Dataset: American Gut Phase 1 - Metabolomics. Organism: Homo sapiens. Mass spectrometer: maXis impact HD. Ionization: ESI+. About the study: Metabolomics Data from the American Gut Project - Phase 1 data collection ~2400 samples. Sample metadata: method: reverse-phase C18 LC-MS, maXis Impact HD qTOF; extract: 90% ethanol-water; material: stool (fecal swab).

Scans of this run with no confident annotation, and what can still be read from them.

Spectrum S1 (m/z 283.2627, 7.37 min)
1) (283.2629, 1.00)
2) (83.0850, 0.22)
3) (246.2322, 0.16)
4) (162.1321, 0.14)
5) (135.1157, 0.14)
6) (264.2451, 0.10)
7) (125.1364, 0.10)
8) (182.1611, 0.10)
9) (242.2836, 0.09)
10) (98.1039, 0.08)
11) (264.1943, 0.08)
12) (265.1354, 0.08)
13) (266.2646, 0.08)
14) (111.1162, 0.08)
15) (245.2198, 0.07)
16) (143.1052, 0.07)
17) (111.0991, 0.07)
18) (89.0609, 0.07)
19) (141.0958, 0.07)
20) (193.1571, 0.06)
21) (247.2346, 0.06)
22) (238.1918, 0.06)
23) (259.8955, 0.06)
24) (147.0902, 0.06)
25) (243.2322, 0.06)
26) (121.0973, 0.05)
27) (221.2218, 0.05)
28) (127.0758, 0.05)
Tentative composition C18H35O2+.

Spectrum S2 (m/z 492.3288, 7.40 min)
1) (283.2624, 1.00) [C18H35O2+]
2) (284.2679, 0.24)
3) (255.2311, 0.18) [C16H31O2+]
4) (133.0837, 0.09)
5) (171.1351, 0.08)
6) (239.2368, 0.06) [C16H31O+]
7) (177.1181, 0.06)
8) (166.0901, 0.04)
9) (240.2338, 0.04)
10) (81.0724, 0.04)
11) (254.1474, 0.04)
12) (149.1386, 0.04)
13) (285.2695, 0.04)
14) (175.0977, 0.03)
15) (377.2197, 0.03)
16) (89.0588, 0.03)
17) (148.1220, 0.02)
18) (111.1168, 0.02)
19) (131.0733, 0.02)
20) (191.1749, 0.02)
21) (256.2326, 0.02)
22) (165.1636, 0.02)
23) (210.1129, 0.02)
24) (229.1514, 0.02)
25) (341.2168, 0.02)
26) (129.0677, 0.02)
27) (185.1308, 0.02)
28) (255.1956, 0.02)
Tentative composition C28H46NO6+. A better scan would help confirm this.

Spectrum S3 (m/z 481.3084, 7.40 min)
1) (481.3071, 1.00) [precursor]
2) (283.2630, 0.76) [C18H35O2+ (C11H11KO lost)]
3) (284.2679, 0.16)
4) (133.0848, 0.15)
5) (89.0594, 0.15)
6) (177.1111, 0.12)
7) (239.2365, 0.04) [C16H31O+]
8) (87.0430, 0.04) [C4H7O2+]
9) (479.3260, 0.03)
10) (285.2694, 0.02)
11) (171.1352, 0.02)
12) (178.1159, 0.02)
13) (243.1554, 0.02)
14) (175.0966, 0.02)
15) (265.1672, 0.02)
16) (117.0891, 0.01)
17) (377.2364, 0.01)
18) (221.1411, 0.01)
19) (269.2002, 0.01)
20) (283.9699, 0.01)
21) (102.0678, 0.01)
22) (188.1064, 0.01)
23) (131.0763, 0.01)
24) (155.0963, 0.01)
25) (199.1243, 0.01)
26) (371.2376, 0.01)
27) (309.1909, 0.01)
28) (367.8001, 0.01)
Tentative composition C29H46KO3+. Another ion of the same compound would help confirm this.

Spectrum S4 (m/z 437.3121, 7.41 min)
1) (283.2636, 1.00) [C18H35O2+ (C4H10O6 lost)]
2) (89.0589, 0.29) [C4H9O2+]
3) (133.0853, 0.24)
4) (98.9837, 0.23)
5) (177.1114, 0.13)
6) (377.2634, 0.12)
7) (284.2663, 0.08)
8) (434.7863, 0.04)
9) (283.2292, 0.04)
10) (303.8636, 0.04)
11) (221.1476, 0.04)
12) (85.1021, 0.04)
13) (309.1898, 0.04)
14) (87.0455, 0.03)
15) (376.1946, 0.03)
16) (142.0920, 0.03)
17) (381.1759, 0.03)
18) (135.1146, 0.03)
19) (185.1284, 0.02)
20) (259.2484, 0.02)
21) (355.2720, 0.02)
22) (85.0641, 0.02)
23) (99.1148, 0.02)
24) (261.1931, 0.02)
25) (282.2516, 0.02)
26) (435.1180, 0.02)
27) (81.0685, 0.02)
28) (102.0635, 0.02)
Tentative composition C22H45O8+. A better scan would help confirm this.

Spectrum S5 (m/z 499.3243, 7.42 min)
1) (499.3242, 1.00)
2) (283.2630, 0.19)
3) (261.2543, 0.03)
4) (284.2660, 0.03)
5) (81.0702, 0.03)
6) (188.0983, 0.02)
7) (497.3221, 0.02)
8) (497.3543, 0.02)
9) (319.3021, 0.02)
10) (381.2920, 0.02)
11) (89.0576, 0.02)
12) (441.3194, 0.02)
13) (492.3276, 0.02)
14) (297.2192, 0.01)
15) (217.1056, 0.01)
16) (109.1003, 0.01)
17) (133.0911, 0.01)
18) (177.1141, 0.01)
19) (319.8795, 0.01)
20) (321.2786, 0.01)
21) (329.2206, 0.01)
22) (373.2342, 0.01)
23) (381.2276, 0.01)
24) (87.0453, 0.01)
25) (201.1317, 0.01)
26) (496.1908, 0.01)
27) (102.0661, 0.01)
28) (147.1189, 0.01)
Low-mass fragments fit 109.1003 C8H13+, 81.0702 C6H9+.

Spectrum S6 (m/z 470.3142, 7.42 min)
1) (283.2614, 1.00) [C18H35O2+ (C7H9NO5 lost)]
2) (284.2615, 0.25)
3) (470.3146, 0.15) [precursor]
4) (453.3158, 0.08)
5) (85.1002, 0.08) [C6H13+]
6) (212.1622, 0.07)
7) (323.3217, 0.07)
8) (125.1354, 0.06)
9) (239.2360, 0.06) [C16H31O+]
10) (375.1994, 0.06)
11) (285.2151, 0.06)
12) (237.2128, 0.06)
13) (231.2052, 0.04)
14) (351.2381, 0.04) [C17H35O7+ (C8H9N lost)]
15) (164.1049, 0.04)
16) (382.2366, 0.04) [C24H32NO3+ (CH12O4 lost)]
17) (144.0767, 0.04)
18) (219.2054, 0.04)
19) (117.0929, 0.04)
20) (181.1225, 0.04)
21) (404.2593, 0.04)
22) (407.2798, 0.03)
23) (95.0845, 0.03)
24) (227.1870, 0.03)
Tentative composition C25H44NO7+. A better scan would help confirm this.

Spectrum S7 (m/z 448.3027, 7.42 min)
1) (283.2614, 1.00) [C18H35O2+ (C8H7NO3 lost)]
2) (183.1730, 0.27) [C12H23O+]
3) (255.2321, 0.24) [C16H31O2+ (C10H11NO3 lost)]
4) (284.2615, 0.20)
5) (133.0881, 0.19)
6) (239.2380, 0.16)
7) (171.1357, 0.15)
8) (98.9855, 0.15)
9) (172.1431, 0.15)
10) (89.0581, 0.11)
11) (239.1482, 0.10)
12) (109.1017, 0.09) [C8H13+]
13) (125.1416, 0.09)
14) (151.1444, 0.08)
15) (95.0830, 0.07)
16) (155.1038, 0.07)
17) (85.0287, 0.07) [C4H5O2+]
18) (111.1189, 0.07)
19) (411.3294, 0.07)
20) (166.0875, 0.06)
21) (145.1000, 0.06) [C11H13+]
22) (199.8451, 0.06)
23) (191.1723, 0.06)
24) (221.1487, 0.05)
25) (109.0616, 0.05)
26) (165.0839, 0.05)
27) (239.1958, 0.05)
28) (285.2686, 0.05)
Tentative composition C26H42NO5+. A better scan would help confirm this.

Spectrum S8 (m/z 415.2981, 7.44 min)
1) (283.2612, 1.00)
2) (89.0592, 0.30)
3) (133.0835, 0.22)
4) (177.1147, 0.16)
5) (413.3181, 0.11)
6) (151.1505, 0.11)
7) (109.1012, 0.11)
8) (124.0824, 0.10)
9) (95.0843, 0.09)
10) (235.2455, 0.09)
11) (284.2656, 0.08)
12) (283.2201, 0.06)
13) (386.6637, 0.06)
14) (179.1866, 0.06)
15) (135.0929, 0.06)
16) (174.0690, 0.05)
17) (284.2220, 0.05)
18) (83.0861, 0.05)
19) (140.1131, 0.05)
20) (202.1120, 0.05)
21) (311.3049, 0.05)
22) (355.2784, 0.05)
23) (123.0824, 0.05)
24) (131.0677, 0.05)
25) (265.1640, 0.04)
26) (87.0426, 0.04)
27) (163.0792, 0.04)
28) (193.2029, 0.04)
Low-mass fragments fit 109.1012 C8H13+, 89.0592 C4H9O2+. Often a marker: 89.0592 (polyethylene glycol unit); isomers are possible.

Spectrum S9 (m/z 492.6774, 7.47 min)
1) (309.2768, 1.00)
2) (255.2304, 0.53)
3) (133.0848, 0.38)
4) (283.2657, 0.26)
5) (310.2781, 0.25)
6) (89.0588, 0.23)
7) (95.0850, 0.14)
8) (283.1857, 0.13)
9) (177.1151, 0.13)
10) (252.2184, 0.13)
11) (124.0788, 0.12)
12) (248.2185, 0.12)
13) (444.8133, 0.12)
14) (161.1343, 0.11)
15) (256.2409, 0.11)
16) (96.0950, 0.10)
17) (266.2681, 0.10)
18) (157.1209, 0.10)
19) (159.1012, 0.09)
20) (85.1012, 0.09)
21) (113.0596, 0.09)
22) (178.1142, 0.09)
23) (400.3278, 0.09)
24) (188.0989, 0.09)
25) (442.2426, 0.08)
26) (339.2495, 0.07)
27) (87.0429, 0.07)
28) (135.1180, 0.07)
Low-mass fragments fit 95.0850 C7H11+, 89.0588 C4H9O2+, 85.1012 C6H13+. Often a marker: 89.0588 (polyethylene glycol unit); isomers are possible.

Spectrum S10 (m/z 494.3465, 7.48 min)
1) (309.2756, 1.00) [C18H38NaO2+ (C8H11NO4 lost)]
2) (133.0849, 0.63)
3) (255.2329, 0.48) [C16H31O2+]
4) (89.0588, 0.45)
5) (177.1103, 0.37)
6) (310.2806, 0.30)
7) (283.2615, 0.18) [C18H35O2+]
8) (149.1357, 0.14)
9) (102.0679, 0.13)
10) (124.0818, 0.12)
11) (132.0803, 0.11) [C9H10N+]
12) (256.2280, 0.11) [C15H30NO2+]
13) (135.1202, 0.10)
14) (88.0512, 0.08)
15) (283.7248, 0.08)
16) (203.1855, 0.07)
17) (115.0767, 0.07)
18) (209.8358, 0.07)
19) (235.1620, 0.07)
20) (284.2612, 0.07)
21) (313.2119, 0.07)
22) (243.1554, 0.06) [C11H24NaO4+]
23) (221.1382, 0.06)
24) (275.2896, 0.06)
25) (309.2094, 0.06)
26) (311.2848, 0.05)
27) (455.2958, 0.05)
28) (119.0667, 0.05)
Tentative composition C26H49NNaO6+. A better scan would help confirm this.

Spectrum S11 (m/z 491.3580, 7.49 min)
1) (283.2610, 1.00) [C18H35O2+]
2) (284.2655, 0.32)
3) (309.2788, 0.19) [C20H37O2+ (C6H14O6 lost)]
4) (255.2296, 0.13)
5) (133.0864, 0.10)
6) (115.0737, 0.04)
7) (300.7903, 0.03)
8) (295.2629, 0.03)
9) (121.0905, 0.03)
10) (146.0944, 0.03)
11) (256.2440, 0.03)
12) (221.1398, 0.03)
13) (297.2411, 0.03)
14) (447.7506, 0.03)
15) (89.0590, 0.03)
16) (155.1020, 0.02)
17) (177.1157, 0.02)
18) (387.0132, 0.02)
19) (243.1529, 0.02)
20) (190.1211, 0.02)
21) (89.0445, 0.02)
22) (124.0798, 0.02)
23) (125.0929, 0.02)
24) (147.1154, 0.02)
25) (285.2749, 0.02)
26) (109.0999, 0.02)
27) (130.0600, 0.02)
28) (283.3200, 0.02)
Tentatively CCCCCCCCCCCCCCCC(=O)OCCOCCOCCOCCOCC(=O)O or a related isomer (C26H50O8, [M+H]+). A better scan would help confirm this.
Candidates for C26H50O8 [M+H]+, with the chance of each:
- CCCCCCCCCCCCCCCC(=O)OCCOCCOCCOCCOCC(=O)O: 0.67
- not listed: 0.33

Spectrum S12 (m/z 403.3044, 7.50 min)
1) (283.2618, 1.00) [C18H35O2+ (C4H8O4 lost)]
2) (284.2670, 0.30)
3) (255.2314, 0.07) [C16H31O2+ (C6H12O4 lost)]
4) (171.1407, 0.05)
5) (223.1148, 0.03)
6) (401.2834, 0.03)
7) (195.1275, 0.03)
8) (400.7485, 0.03)
9) (122.0957, 0.02)
10) (387.2922, 0.02)
11) (275.2589, 0.02)
The ion is C22H43O6+. A better scan would help confirm this.
Candidates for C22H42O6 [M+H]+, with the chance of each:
- Span 40, CCCCCCCCCCCCCCCC(=O)OCC(O)C1OCC(O)C1O: 0.27
- 2-[2-(2-hexadecanoyloxyethoxy)ethoxy]acetic acid, CCCCCCCCCCCCCCCC(=O)OCCOCCOCC(=O)O: 0.05
- not listed: 0.68

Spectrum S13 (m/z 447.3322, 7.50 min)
1) (283.2641, 1.00) [C18H35O2+ (C6H12O5 lost)]
2) (284.2672, 0.16)
3) (255.2329, 0.11) [C16H31O2+ (C8H16O5 lost)]
4) (98.9820, 0.04)
5) (237.1710, 0.03)
6) (282.1609, 0.02)
7) (85.0997, 0.02)
8) (190.1214, 0.02)
9) (183.1715, 0.02)
10) (81.0692, 0.02)
11) (342.1959, 0.02)
12) (281.1039, 0.02)
13) (285.2634, 0.02)
14) (256.2404, 0.02)
15) (91.0520, 0.02)
16) (171.1372, 0.02)
17) (445.2333, 0.02)
18) (122.1000, 0.02)
19) (196.1250, 0.02)
20) (431.7328, 0.02)
21) (191.7770, 0.01)
22) (239.1517, 0.01)
23) (87.0444, 0.01)
24) (165.0838, 0.01)
25) (430.3447, 0.01)
26) (283.2097, 0.01)
27) (309.2804, 0.01)
28) (445.3841, 0.01)
Tentatively 2-[2-[2-(2-hexadecanoyloxyethoxy)ethoxy]ethoxy]acetic acid, CCCCCCCCCCCCCCCC(=O)OCCOCCOCCOCC(=O)O or a related isomer (C24H46O7, [M+H]+).
Candidates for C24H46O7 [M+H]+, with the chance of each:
- 2-[2-[2-(2-hexadecanoyloxyethoxy)ethoxy]ethoxy]acetic acid, CCCCCCCCCCCCCCCC(=O)OCCOCCOCCOCC(=O)O: 0.67
- not listed: 0.33

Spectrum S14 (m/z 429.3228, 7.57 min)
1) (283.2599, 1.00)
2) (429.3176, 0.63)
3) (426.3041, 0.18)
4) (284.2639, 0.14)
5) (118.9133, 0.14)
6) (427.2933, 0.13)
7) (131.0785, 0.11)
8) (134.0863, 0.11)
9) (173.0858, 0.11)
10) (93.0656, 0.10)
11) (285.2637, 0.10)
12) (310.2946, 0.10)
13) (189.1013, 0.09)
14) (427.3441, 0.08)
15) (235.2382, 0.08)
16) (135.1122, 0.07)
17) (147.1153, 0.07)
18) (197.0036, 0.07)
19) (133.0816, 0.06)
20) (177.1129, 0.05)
Tentative composition C24H45O6+. A better scan would help confirm this. Much of the strong signal is not assigned to this ion.

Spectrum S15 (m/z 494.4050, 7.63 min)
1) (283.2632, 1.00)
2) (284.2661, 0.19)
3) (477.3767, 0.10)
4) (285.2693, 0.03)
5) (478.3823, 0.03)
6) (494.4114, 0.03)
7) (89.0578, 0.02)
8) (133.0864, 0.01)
The ion is C26H56NO7+. Much of the strong signal is not assigned to this ion.
